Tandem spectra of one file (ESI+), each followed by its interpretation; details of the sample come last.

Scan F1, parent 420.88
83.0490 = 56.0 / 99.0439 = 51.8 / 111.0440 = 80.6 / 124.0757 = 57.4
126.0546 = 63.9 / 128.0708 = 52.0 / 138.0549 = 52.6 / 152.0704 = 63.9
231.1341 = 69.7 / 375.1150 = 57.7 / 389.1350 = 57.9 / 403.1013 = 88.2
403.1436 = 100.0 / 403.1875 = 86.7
Low-mass fragments fit 152.0704 C8H10NO2+, 138.0549 C7H8NO2+, 128.0708 C6H10NO2+, 126.0546 C6H8NO2+, 124.0757 C7H10NO+, 111.0440 C6H7O2+, 99.0439 C5H7O2+, 83.0490 C5H7O+. Elutes at 0.6 min.

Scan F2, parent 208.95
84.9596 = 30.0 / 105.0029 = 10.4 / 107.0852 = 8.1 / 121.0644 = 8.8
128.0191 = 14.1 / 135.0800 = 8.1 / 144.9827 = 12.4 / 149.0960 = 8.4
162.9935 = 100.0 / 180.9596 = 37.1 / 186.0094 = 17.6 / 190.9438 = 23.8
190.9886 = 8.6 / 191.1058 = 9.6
Unknown. Elutes at 0.6 min.

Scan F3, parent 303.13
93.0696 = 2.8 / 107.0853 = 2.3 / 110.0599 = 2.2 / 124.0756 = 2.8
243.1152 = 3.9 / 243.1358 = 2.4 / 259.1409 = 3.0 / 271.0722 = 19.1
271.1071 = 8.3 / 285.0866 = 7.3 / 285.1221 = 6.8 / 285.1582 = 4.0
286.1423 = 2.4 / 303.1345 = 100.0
Low-mass fragments fit 124.0756 C7H10NO+, 110.0599 C6H8NO+, 107.0853 C8H11+, 93.0696 C7H9+. Elutes at 0.7 min.

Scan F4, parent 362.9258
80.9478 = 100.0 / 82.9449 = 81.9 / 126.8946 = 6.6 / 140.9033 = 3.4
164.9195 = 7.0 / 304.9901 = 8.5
Reads as inorganic or metal-containing ion. (p = 0.80). Elutes at 0.6 min.

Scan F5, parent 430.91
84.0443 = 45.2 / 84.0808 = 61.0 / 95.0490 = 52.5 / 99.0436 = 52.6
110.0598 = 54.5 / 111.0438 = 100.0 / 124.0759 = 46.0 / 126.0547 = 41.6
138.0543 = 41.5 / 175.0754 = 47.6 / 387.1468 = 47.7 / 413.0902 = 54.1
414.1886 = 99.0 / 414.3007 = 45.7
Reads as inorganic or metal-containing ion. This scan alone may not settle the call. (p = 0.70). Elutes at 0.6 min.

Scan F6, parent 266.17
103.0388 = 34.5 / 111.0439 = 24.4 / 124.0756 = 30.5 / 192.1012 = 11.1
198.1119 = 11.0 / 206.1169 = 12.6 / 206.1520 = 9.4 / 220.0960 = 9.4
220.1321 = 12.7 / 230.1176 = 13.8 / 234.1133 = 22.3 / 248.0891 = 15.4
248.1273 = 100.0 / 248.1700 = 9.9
Low-mass fragments fit 103.0388 C4H7O3+. Elutes at 0.7 min.

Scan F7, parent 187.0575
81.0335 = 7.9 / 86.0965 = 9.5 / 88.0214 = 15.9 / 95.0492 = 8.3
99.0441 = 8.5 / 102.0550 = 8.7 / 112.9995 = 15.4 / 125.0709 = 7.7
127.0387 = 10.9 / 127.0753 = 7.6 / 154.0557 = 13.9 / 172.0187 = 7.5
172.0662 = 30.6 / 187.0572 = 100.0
Not annotated. Elutes at 0.6 min.

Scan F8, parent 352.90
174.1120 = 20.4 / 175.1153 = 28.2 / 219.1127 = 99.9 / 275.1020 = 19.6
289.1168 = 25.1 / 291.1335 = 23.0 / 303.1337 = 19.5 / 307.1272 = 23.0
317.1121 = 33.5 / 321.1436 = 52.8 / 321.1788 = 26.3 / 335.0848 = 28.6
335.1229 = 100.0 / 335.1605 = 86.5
No annotation. Elutes at 0.6 min.
